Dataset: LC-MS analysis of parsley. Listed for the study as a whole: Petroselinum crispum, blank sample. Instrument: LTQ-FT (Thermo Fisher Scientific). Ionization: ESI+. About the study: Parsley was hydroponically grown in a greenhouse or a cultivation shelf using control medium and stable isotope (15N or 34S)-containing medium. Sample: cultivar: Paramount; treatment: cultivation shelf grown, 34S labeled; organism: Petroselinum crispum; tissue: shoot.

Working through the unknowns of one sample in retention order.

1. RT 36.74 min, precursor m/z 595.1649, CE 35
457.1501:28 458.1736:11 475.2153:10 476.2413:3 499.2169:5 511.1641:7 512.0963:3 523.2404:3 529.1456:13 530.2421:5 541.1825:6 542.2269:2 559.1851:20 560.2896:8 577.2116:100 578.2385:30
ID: Tentative composition C27H31O15+. This scan alone may not settle the call. Much of the strong signal is not assigned to this ion.

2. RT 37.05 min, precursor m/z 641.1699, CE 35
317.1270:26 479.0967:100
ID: Tentative composition C28H33O17+. This scan alone may not settle the call. (p = 0.80).
Peak formulas, by exact mass: 479.0967 C25H19O10+
Structure candidates, most likely first: Petunidin 3,5-O-diglucoside, COc1cc(-c2[o+]c3cc(O)cc(OC4OC(CO)C(O)C(O)C4O)c3cc2OC2OC(CO)C(O)C(O)C2O)cc(O)c1O as [M]+ (9%); COc1cc(-c2oc3cc(O)cc(O)c3c(=O)c2OC2OC(CO)C(O)C(O)C2O)ccc1OC1OC(O)C(O)C(O)C1CO as [M+H]+ (5%); none of these (86%)

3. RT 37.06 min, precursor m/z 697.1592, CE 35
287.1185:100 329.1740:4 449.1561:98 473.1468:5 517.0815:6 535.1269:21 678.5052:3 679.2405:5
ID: Tentative formulas, best first: C24H34N4O18P+ (score 0.16, explains 81%).

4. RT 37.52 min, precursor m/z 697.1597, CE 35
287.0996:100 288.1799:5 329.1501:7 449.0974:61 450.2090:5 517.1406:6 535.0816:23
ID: Tentative composition C30H33O19+. This scan alone may not settle the call.

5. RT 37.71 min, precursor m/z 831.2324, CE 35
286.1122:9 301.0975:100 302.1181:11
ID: Tentative composition C39H43O20+. This scan alone may not settle the call. Much of the strong signal is not assigned to this ion.

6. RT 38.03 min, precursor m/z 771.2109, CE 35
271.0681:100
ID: Tentative composition C37H39O18+. This scan alone may not settle the call.

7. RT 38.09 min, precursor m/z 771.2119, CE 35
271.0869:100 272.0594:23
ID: Tentative composition C37H39O18+. This scan alone may not settle the call. Much of the strong signal is not assigned to this ion.

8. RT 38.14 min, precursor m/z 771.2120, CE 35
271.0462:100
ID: Tentative composition C37H39O18+. This scan alone may not settle the call.

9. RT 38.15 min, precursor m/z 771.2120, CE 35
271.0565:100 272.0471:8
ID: Tentative composition C37H39O18+. This scan alone may not settle the call.

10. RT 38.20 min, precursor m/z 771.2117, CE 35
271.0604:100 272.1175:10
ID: Likely formula C37H39O18 ([M]+, ion C37H39O18+). (p = 0.72).
Peak formulas, by exact mass: 271.0604 C15H11O5+
Structure candidates, most likely first: CC(=O)OCC1OC(Oc2cc(O)c3c(=O)c(-c4ccc(O)cc4)coc3c2)C=CC1OC1OC(COC(C)=O)C(OC(C)=O)C(OC(C)=O)C1OC(C)=O as [M+H]+ (18%); Pelargonidin 3-(6''-ferulylglucoside)-5-glucoside, COc1cc(C=CC(=O)OCC2OC(Oc3cc4c(OC5OC(CO)C(O)C(O)C5O)cc(O)cc4[o+]c3-c3ccc(O)cc3)C(O)C(O)C2O)ccc1O as [M]+ (5%); COc1cc(C=CC(=O)OCC2OC(Oc3cc(O)cc4[o+]c(-c5ccc(O)cc5)c(OC5OC(CO)C(O)C(O)C5O)cc34)C(O)C(O)C2O)ccc1O as [M]+ (4%); none of these (73%)

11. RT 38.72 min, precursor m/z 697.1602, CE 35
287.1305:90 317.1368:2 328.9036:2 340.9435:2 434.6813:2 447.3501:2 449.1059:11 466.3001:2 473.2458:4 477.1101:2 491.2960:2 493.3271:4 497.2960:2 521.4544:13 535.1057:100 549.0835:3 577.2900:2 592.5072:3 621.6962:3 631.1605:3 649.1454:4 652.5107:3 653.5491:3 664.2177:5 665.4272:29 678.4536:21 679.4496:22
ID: Tentative composition C30H33O19+.

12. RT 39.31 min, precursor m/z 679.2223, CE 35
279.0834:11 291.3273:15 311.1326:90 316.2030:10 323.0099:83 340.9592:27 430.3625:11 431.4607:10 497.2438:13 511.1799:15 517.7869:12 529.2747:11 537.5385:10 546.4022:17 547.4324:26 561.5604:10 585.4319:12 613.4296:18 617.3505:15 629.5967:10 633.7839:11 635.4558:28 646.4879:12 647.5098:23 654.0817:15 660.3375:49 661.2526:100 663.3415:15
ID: Tentative composition C30H40NaO16+. This scan alone may not settle the call. Much of the strong signal is not assigned to this ion.

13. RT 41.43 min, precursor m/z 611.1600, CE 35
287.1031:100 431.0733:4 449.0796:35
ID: Tentative composition C27H31O16+. This scan alone may not settle the call. Much of the strong signal is not assigned to this ion.

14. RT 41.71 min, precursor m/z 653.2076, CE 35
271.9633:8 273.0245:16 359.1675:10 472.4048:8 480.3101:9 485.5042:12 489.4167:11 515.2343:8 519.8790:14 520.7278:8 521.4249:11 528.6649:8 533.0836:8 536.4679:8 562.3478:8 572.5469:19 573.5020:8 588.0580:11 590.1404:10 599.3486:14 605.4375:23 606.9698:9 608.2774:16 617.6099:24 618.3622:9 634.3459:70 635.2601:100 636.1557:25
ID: Tentative composition C30H37O16+. Much of the strong signal is not assigned to this ion.

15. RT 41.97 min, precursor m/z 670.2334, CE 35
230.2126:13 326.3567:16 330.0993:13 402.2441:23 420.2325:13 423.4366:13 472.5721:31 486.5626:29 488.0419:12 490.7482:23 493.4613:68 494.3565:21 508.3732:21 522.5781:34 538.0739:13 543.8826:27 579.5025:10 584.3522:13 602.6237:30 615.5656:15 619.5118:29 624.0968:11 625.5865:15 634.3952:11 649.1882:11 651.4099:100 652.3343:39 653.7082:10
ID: Tentative composition C30H40NO16+. Much of the strong signal is not assigned to this ion.

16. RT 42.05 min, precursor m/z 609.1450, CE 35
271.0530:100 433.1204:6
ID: Tentative composition C27H29O16+. This scan alone may not settle the call.

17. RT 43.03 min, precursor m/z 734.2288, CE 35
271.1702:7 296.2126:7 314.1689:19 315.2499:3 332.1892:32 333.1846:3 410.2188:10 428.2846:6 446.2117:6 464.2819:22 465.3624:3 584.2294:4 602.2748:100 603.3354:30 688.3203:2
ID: Tentative formulas, best first: C35H44NO12S2+ (score 0.13, explains 76%).

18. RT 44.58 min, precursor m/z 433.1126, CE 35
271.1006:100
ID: Tentative composition C21H21O10+. This scan alone may not settle the call.

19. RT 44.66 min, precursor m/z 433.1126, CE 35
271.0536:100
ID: Tentative composition C21H21O10+. This scan alone may not settle the call. Much of the strong signal is not assigned to this ion.
